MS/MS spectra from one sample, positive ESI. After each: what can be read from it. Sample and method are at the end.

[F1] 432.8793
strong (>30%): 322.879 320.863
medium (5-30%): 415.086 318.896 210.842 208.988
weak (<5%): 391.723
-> Likely inorganic or metal-containing ion. tR 2.2 min.

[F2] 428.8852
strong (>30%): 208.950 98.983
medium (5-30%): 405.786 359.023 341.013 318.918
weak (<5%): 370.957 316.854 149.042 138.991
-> Likely inorganic or metal-containing ion. tR 2.2 min.

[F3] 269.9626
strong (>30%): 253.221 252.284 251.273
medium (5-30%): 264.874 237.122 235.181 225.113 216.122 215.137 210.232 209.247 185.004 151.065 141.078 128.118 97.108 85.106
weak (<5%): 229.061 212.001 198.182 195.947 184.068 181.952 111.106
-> Likely inorganic or metal-containing ion. A better scan would help confirm this. tR 2.3 min.

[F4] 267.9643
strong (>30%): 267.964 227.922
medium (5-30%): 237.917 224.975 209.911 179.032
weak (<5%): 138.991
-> Likely inorganic or metal-containing ion. tR 2.3 min.

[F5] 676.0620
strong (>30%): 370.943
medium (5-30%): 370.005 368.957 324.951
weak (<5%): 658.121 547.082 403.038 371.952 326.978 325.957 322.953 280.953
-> Likely inorganic or metal-containing ion. tR 2.4 min.

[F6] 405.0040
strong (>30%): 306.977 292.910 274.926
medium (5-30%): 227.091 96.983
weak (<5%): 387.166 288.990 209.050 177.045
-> Likely inorganic or metal-containing ion. tR 2.4 min.

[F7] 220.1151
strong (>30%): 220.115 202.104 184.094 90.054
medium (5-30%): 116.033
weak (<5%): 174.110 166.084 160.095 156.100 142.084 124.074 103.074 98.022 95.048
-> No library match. No confident formula. Losses from the precursor: H2O to 202.104, 2 H2O to 184.094. tR 2.6 min.

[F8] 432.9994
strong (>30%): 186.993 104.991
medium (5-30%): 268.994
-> Reads as salt cluster ion (C10H15O10Na6+). tR 3.2 min.

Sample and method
Organism: Homo sapiens
Acquired on: LTQ Orbitrap Velos
Run details: material: cultured lung cells, lipid extract; treatment: mock infection; extract: MPLEx chloroform/methanol, organic phase (lipids); method: lipidomics LC-MS/MS, positive mode, C18 column, LTQ Orbitrap Velos; strain: Calu-3; time: 0 h
Project: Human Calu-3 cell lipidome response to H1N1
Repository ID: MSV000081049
